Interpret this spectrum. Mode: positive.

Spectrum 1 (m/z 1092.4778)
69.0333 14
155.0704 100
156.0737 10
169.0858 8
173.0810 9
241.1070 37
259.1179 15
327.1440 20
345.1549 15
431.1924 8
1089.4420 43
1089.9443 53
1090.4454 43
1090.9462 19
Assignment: Small ions: 173.0810 C8H13O4+, 169.0858 C9H13O3+, 155.0704 C8H11O3+, 69.0333 C4H5O+. Formula: undetermined. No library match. Eluted at 15.8 min.

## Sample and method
Organism: Burkholderia cenocepacia
MS platform: impact II
Strain: K56-2
Medium: synthetic CF sputum medium (SCFM2)
Genotype: hmgA mutant (pyomelanin-producing)
Method: positive mode, impact II
Study: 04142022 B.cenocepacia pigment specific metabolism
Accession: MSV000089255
